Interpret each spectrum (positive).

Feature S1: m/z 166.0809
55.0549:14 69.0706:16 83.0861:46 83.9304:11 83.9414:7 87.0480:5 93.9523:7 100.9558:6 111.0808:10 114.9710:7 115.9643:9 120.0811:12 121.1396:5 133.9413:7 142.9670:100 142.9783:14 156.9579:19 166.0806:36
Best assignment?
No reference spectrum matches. No confident formula. Retention 4.7 min.

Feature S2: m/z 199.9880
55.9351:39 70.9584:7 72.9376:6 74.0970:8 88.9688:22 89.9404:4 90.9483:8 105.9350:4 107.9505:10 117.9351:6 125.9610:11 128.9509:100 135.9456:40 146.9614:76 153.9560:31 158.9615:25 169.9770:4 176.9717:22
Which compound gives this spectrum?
Likely inorganic or metal-containing ion. Confidence 0.80. Retention 4.5 min.

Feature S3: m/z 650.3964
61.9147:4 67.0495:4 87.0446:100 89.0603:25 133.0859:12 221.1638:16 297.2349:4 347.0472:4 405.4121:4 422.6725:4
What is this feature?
[M+NH4]+ of C28H56O15, probably CC(=O)OCCOCCOCCOCCOCCOCCOCCOCCOCCOCCOCCOCCOCCO. Class: Carboxylic acids and derivatives. Confidence 0.73. Retention 4.7 min.
Chance of each structure for C28H56O15 [M+NH4]+: CC(=O)OCCOCCOCCOCCOCCOCCOCCOCCOCCOCCOCCOCCOCCO 0.73; none of these 0.27
Assigned peaks: 87.0446 C4H7O2+; 89.0603 C4H9O2+; 133.0859 C6H13O3+; 347.0472 C9H15O14+

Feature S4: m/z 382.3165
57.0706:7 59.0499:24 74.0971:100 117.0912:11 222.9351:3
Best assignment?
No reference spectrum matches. No confident formula. Small ions: 117.0912 C6H13O2+, 74.0971 C4H12N+. Retention 4.6 min.

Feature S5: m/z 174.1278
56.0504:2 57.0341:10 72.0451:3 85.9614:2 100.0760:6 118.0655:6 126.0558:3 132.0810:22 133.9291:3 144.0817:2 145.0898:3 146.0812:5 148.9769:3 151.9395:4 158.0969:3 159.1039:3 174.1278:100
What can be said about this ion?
Tentatively 2,2,4-Trimethyl-1,2-dihydroquinoline, CC1=CC(C)(C)Nc2ccccc21 (C12H15N, [M+H]+). This spectrum alone may not be enough to confirm it. Confidence 0.52. Retention 4.7 min.
Chance of each structure for C12H15N [M+H]+: 2,2,4-Trimethyl-1,2-dihydroquinoline, CC1=CC(C)(C)Nc2ccccc21 0.52; none of these 0.48
Assigned peaks: 56.0504 C3H6N+; 118.0655 C8H8N+ loss of C4H8; 132.0810 C9H10N+ loss of C3H6; 144.0817 C10H10N+ loss of C2H6; 145.0898 C10H11N+•; 158.0969 C11H12N+ loss of CH4; 159.1039 C11H13N+•; 174.1278 C12H16N+ (precursor)

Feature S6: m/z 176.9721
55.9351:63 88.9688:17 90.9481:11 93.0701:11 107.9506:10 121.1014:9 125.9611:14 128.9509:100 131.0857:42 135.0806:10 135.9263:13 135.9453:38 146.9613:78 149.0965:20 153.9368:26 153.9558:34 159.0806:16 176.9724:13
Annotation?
Likely inorganic or metal-containing ion. Confidence 0.80. Retention 4.8 min.

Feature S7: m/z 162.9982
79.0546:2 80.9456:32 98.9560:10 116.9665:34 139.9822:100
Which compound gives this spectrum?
Likely inorganic or metal-containing ion. Confidence 0.80. Retention 4.7 min.

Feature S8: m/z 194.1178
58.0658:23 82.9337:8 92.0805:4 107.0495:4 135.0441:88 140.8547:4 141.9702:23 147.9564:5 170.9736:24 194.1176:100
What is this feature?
Ion formula C11H16NO2+; adduct and structure open. A better scan would help confirm this. Confidence 0.98. Retention 4.5 min.
Assigned peaks: 58.0658 C3H8N+; 107.0495 C7H7O+ loss of C4H9NO; 135.0441 C8H7O2+ loss of C3H9N; 194.1176 C11H16NO2+ (precursor)

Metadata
MS platform: Q Exactive
Study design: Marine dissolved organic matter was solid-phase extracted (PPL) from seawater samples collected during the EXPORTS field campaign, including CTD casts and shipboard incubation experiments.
Run type: blank
Method: LC-MS/MS positive mode, Q Exactive
Project: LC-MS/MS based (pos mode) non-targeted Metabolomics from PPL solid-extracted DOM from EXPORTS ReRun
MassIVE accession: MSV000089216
